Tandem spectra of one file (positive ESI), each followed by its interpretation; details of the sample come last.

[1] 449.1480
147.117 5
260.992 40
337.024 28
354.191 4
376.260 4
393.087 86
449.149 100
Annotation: Mass differences fit C4H8 to 393.087. By mass alone: 147.117 C11H15+. Ranked ion formulas (unconfirmed): C20H25N4O6S+, score 0.29. Eluted at 11.1 min.

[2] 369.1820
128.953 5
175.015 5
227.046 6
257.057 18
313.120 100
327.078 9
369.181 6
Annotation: Mass differences fit C4H8 to 313.120. Ranked ion formulas (unconfirmed): C19H30O5P+, score 0.53. The first would be C19H29O5P as [M+H]+. Assuming C19H30O5P+: fragment formulas: 313.120 C15H22O5P+, 257.057 C11H14O5P+, 227.046 C10H12O4P+, 175.015 C6H8O4P+. Eluted at 11.1 min.

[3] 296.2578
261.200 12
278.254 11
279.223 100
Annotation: The ion is C18H34NO2+. Much of the strong signal is not assigned to this ion. Eluted at 11.2 min.

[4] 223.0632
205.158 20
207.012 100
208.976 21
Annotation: Likely siloxane background ion. This scan alone may not settle the call. Eluted at 11.2 min.

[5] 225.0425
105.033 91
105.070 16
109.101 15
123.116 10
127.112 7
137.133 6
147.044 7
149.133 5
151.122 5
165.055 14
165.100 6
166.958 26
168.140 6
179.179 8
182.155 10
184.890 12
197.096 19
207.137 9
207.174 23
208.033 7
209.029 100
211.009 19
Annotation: By mass alone: 105.070 C8H9+. Eluted at 11.2 min.

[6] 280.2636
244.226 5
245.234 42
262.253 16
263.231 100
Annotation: Tentative composition C18H34NO+. This scan alone may not settle the call. Much of the strong signal is not assigned to this ion. Eluted at 11.3 min.

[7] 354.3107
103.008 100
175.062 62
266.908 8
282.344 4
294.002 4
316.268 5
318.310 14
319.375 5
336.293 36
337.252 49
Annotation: Likely siloxane background ion. This scan alone may not settle the call. Eluted at 11.3 min.

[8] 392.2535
306.181 5 C16H24N3O3+ (loss of C5H10O)
307.185 14
308.197 100 C16H26N3O3+ (loss of C5H8O)
374.244 50 C21H32N3O3+ (loss of H2O)
392.254 49 C21H34N3O4+ (precursor)
Annotation: Ion C21H34N3O4+, likely [M+H]+ of C21H33N3O4; structure open. This scan alone may not settle the call. Eluted at 11.3 min.

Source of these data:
Sample origin: Homo sapiens
Instrument: LTQ Orbitrap Velos
Material: Calu-3 2B4 cells
Method: lipidomics, positive mode
Treatment: MERS-CoV delta4b mutant infection
Time: 12 hours
Study: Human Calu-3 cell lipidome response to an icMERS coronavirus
